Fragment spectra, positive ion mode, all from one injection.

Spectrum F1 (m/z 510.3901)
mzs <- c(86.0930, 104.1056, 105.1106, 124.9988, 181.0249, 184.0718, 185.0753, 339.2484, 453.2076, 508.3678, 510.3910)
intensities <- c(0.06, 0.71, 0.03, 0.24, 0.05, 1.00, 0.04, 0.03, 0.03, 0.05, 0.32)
ann <- c(NA, "C5H14NO+", NA, "C2H6O4P+", "C5H10O5P+", "C5H15NO4P+", NA, NA, NA, NA, "precursor")
Assignment: Probably LPC O-18:0, C26H56NO6P, as [M+H]+. Estimated probability 0.75. Elutes at 7.5 min.

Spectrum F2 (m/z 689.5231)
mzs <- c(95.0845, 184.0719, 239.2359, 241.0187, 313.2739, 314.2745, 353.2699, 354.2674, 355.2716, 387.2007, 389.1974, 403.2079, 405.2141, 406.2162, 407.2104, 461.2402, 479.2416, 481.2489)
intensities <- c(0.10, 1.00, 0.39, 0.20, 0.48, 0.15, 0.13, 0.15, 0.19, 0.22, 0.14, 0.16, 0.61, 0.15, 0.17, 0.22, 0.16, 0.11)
ann <- c("C7H11+", "C5H15NO4P+", "C16H31O+", NA, NA, NA, NA, NA, NA, NA, NA, "C19H34NO6P+•", "C18H34N2O6P+", NA, NA, NA, NA, NA)
Assignment: Tentative composition C37H74N2O7P+. A better scan would help confirm this. Estimated probability 0.71. Elutes at 7.8 min.

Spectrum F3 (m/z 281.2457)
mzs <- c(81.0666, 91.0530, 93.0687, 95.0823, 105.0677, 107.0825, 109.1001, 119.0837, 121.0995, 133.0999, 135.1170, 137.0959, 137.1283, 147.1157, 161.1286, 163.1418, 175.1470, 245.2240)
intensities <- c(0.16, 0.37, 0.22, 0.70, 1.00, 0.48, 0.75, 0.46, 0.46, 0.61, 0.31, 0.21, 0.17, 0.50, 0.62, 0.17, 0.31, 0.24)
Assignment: The ion is C18H33O2+. A better scan would help confirm this. Much of the strong signal is not assigned to this ion. Elutes at 7.9 min.

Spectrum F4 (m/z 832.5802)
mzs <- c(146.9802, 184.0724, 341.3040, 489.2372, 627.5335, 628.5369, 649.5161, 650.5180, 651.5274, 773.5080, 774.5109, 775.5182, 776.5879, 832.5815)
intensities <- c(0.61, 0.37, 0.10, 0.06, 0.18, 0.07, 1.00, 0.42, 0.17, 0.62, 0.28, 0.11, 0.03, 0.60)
ann <- c("C2H5NaO4P+", NA, "C21H41O3+", NA, NA, NA, "C43H69O4+ loss of C3H15NNaO4P", NA, NA, "C43H75NaO8P+ loss of C3H9N", NA, "C43H77NaO8P+ loss of C3H7N", NA, "precursor")
Assignment: Tentative composition C46H84NNaO8P+. Estimated probability 0.61. Elutes at 7.9 min.

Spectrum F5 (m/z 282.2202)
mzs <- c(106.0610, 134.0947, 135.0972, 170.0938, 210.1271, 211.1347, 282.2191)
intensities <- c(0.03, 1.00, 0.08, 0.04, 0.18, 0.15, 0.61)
ann <- c(NA, "C9H12N+ loss of C11H16", NA, NA, "C15H16N+ loss of C5H12", "C15H17N+•", "precursor")
Assignment: [M+H]+ of C20H27N; best candidate, uncertain: N-phenyl-4-(2,4,4-trimethylpentan-2-yl)aniline, CC(C)(C)CC(C)(C)c1ccc(Nc2ccccc2)cc1. Estimated probability 0.58. Elutes at 8.1 min.
Chance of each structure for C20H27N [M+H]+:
N-phenyl-4-(2,4,4-trimethylpentan-2-yl)aniline, CC(C)(C)CC(C)(C)c1ccc(Nc2ccccc2)cc1 (0.58)
DBDPA, CC(C)(C)c1ccc(Nc2ccc(C(C)(C)C)cc2)cc1 (0.10)
4-(2-methylheptan-2-yl)-N-phenylaniline, CCCCCC(C)(C)c1ccc(Nc2ccccc2)cc1 (0.06)
something else (0.26)

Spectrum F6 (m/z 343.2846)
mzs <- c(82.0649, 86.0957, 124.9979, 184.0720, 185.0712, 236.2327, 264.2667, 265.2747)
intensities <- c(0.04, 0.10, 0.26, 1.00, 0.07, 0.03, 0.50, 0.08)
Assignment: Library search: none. Candidate ion formulas, none certain: C21H35N4+, score 0.26. Small ions: 86.0957 C5H12N+. Elutes at 8.1 min.

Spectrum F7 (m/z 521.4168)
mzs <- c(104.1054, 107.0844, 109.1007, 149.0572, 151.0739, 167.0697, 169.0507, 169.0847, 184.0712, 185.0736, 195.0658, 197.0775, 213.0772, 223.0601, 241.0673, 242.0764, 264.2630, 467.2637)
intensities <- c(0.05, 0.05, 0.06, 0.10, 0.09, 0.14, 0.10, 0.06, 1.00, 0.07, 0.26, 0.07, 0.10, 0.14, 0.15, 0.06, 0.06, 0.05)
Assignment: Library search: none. No confident formula. Small ions: 109.1007 C8H13+, 104.1054 C5H14NO+. Elutes at 8.3 min.

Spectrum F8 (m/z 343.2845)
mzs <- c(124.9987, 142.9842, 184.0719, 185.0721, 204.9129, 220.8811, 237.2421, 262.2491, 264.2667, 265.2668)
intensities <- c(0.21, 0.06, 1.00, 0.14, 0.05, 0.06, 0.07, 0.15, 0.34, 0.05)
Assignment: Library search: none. Candidate ion formulas, none certain: C21H35N4+, score 0.28. Elutes at 8.5 min.

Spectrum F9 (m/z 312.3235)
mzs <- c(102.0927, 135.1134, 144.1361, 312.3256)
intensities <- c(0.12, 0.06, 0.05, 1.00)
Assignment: Tentative composition C20H42NO+. A better scan would help confirm this. Elutes at 9.1 min.

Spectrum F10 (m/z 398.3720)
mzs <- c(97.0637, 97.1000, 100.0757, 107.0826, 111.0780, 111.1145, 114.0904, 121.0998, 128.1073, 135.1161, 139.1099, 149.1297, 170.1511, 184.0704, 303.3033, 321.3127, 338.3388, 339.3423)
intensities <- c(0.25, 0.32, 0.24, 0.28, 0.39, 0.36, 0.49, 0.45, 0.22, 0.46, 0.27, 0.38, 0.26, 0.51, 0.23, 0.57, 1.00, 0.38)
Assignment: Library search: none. No confident formula. Small ions: 135.1161 C10H15+, 121.0998 C9H13+, 100.0757 C5H10NO+, 97.1000 C7H13+. Elutes at 9.1 min.

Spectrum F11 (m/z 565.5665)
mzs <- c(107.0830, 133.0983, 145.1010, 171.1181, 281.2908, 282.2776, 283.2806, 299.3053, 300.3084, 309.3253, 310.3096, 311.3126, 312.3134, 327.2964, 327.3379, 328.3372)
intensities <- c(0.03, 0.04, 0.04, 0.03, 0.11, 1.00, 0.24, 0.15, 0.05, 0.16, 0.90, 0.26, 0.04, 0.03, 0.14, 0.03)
ann <- c(NA, NA, "C11H13+", NA, "C18H37N2+", "C18H36NO+", NA, "C18H39N2O+", NA, "C20H41N2+", "C20H40NO+", NA, NA, NA, NA, NA)
Assignment: [M+H]+ of C36H72N2O2; probably N-[2-(hexadecanoylamino)ethyl]octadecanamide, CCCCCCCCCCCCCCCCCC(=O)NCCNC(=O)CCCCCCCCCCCCCCC or a near isomer. Estimated probability 0.72. Elutes at 9.3 min.
Chance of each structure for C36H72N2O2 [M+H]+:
N-[2-(hexadecanoylamino)ethyl]octadecanamide, CCCCCCCCCCCCCCCCCC(=O)NCCNC(=O)CCCCCCCCCCCCCCC (0.72)
something else (0.28)

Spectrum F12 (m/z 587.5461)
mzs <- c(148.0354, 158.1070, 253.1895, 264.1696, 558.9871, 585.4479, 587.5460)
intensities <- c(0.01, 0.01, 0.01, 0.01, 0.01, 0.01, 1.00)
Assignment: The ion is C36H72N2NaO2+. This ion alone may not settle the call. Elutes at 9.4 min.

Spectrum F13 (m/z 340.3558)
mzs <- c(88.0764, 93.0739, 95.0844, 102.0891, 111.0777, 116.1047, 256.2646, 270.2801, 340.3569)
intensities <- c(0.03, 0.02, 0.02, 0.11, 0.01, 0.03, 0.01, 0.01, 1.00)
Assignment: Tentative composition C22H46NO+. A better scan would help confirm this. Elutes at 9.6 min.

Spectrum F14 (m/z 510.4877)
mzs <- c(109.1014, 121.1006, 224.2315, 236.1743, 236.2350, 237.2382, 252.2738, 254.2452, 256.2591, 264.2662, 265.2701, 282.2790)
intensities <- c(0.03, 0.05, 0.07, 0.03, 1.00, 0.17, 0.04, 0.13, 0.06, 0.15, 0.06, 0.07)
ann <- c(NA, "C9H13+", NA, NA, "C16H30N+", NA, NA, "C16H32NO+", NA, "C18H34N+", NA, NA)
Assignment: Tentatively the lipid Cer 32:1;O2 (C32H63NO3, [M+H]+). Estimated probability 0.60. Elutes at 10.0 min.

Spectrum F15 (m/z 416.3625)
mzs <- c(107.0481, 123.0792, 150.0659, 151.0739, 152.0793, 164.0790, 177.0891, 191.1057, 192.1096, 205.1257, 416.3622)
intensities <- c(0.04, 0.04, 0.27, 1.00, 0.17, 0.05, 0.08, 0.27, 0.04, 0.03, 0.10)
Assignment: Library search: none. Candidate ion formulas, none certain: C26H46N3O+, score 0.33. Elutes at 10.0 min.

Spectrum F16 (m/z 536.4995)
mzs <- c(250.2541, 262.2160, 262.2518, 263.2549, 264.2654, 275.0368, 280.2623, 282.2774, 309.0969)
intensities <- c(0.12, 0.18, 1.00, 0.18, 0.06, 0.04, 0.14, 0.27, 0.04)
ann <- c(NA, "C17H28NO+", "C18H32N+", NA, "C18H34N+", NA, "C18H34NO+", "C18H36NO+", NA)
Assignment: Tentatively the lipid Cer 34:2;O2 (C34H65NO3, [M+H]+). Estimated probability 0.53. Elutes at 10.0 min.

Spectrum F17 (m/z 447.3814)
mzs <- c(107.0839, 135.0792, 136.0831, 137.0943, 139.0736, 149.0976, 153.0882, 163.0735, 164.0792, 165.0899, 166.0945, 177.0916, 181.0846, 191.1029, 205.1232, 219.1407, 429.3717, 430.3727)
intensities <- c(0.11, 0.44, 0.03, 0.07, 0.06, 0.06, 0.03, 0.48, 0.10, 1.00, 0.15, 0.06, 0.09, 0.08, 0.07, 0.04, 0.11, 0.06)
ann <- c("C8H11+", "C9H11O+", NA, "C9H13O+", "C8H11O2+", NA, NA, "C10H11O2+", NA, "C10H13O2+", NA, NA, "C10H13O3+", NA, NA, NA, "C29H49O2+ loss of H2O", NA)
Assignment: Likely formula C29H50O3 ([M+H]+, ion C29H51O3+). Estimated probability 0.85. Elutes at 10.1 min.
Chance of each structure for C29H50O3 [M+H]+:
Tocopherylquinone, CC1=C(C)C(=O)C(CCC(C)(O)CCCC(C)CCCC(C)CCCC(C)C)=C(C)C1=O (0.50)
CC1=C(C)C(=O)C2(CCC(C)CCCC(C)CCCC(C)CCCC(C)C)OC2(C)C1=O (0.06)
CC1=C(C)C2=C(CCC(C)(CCCC(C)CCCC(C)CCCC(C)C)O2)C(C)(O)C1=O (0.06)
Cc1c(O)c(C)c2c(c1CO)OC(C)(CCCC(C)CCCC(C)CCCC(C)C)CC2 (0.05)
CC1=C(C)C(C)(O)C(=O)C2=C1OC(C)(CCCC(C)CCCC(C)CCCC(C)C)CC2 (0.04)
something else (0.29)

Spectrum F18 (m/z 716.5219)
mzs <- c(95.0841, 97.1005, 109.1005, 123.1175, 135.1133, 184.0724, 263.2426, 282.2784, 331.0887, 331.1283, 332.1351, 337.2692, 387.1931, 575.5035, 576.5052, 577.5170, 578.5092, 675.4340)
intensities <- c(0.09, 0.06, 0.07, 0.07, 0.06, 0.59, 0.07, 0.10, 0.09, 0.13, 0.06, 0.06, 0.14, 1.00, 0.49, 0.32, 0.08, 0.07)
ann <- c("C7H11+", "C7H13+", "C8H13+", NA, NA, "C5H15NO4P+", NA, "C18H36NO+", "C14H20O7P+", NA, NA, "C21H37O3+", NA, NA, NA, "C37H69O4+ loss of C2H6NO4P", NA, NA)
Assignment: The ion is C39H75NO8P+. Estimated probability 0.99. Elutes at 10.1 min.

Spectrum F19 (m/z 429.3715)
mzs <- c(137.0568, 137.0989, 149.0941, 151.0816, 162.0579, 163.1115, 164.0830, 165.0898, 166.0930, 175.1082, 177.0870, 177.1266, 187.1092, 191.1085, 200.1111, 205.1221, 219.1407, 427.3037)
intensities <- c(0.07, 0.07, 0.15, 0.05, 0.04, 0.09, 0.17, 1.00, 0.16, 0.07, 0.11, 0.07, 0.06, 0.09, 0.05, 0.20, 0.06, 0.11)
ann <- c(NA, NA, "C10H13O+", NA, NA, "C11H15O+", "C10H12O2+•", "C10H13O2+", NA, NA, NA, "C12H17O+", "C13H15O+", NA, NA, NA, NA, NA)
Assignment: The ion is C29H49O2+. A better scan would help confirm this. Estimated probability 0.94. Elutes at 10.3 min.

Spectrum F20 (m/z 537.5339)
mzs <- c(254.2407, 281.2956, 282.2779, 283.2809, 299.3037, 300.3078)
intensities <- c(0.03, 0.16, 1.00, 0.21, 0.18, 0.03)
ann <- c(NA, NA, "C18H36NO+", NA, "C18H39N2O+", NA)
Assignment: Tentatively N-[2-(hexadecanoylamino)ethyl]hexadecanamide, CCCCCCCCCCCCCCCC(=O)NCCNC(=O)CCCCCCCCCCCCCCC or a related isomer (C34H68N2O2, [M+H]+). Estimated probability 0.68. Elutes at 11.3 min.
Chance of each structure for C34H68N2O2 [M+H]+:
N-[2-(hexadecanoylamino)ethyl]hexadecanamide, CCCCCCCCCCCCCCCC(=O)NCCNC(=O)CCCCCCCCCCCCCCC (0.68)
something else (0.32)

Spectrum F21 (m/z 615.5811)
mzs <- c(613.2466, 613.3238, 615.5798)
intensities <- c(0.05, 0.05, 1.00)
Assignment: Tentative composition C38H76N2NaO2+. A better scan would help confirm this. Elutes at 11.3 min.

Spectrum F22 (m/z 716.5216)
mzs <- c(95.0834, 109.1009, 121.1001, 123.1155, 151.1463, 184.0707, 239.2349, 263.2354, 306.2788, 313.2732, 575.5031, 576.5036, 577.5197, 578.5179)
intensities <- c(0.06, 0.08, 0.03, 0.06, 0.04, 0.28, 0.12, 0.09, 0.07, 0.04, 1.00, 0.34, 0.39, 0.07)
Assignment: The ion is C39H75NO8P+. Elutes at 12.1 min.

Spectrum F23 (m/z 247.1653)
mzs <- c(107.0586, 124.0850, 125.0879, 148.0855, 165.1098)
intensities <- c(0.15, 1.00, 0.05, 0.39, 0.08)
ann <- c("C6H7N2+ loss of C6H12N4", "C6H10N3+ loss of C6H9N3", NA, "C8H10N3+ loss of C4H9N3", NA)
Assignment: Tentative composition C12H19N6+. Estimated probability 0.74. Elutes at 12.1 min.

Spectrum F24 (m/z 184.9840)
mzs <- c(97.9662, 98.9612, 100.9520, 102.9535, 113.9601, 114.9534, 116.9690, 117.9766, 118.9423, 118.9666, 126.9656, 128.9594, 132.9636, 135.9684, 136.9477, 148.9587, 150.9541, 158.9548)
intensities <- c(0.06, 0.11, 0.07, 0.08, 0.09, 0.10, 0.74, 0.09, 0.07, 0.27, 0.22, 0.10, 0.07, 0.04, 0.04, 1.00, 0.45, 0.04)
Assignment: Likely inorganic or metal-containing ion. Estimated probability 0.80. Elutes at 12.2 min.

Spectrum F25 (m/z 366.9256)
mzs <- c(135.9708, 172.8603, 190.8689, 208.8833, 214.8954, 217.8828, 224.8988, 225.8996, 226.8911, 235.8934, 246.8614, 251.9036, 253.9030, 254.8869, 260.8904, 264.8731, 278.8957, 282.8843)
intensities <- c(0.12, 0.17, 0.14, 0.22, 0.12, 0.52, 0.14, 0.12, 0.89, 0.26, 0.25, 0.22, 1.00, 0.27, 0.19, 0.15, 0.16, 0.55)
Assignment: Likely inorganic or metal-containing ion. Estimated probability 0.80. Elutes at 12.3 min.

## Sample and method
Organism or sample type: Homo sapiens
Instrument: maXis
Run details: material: plasma
Project: S aureus infection biomarkers
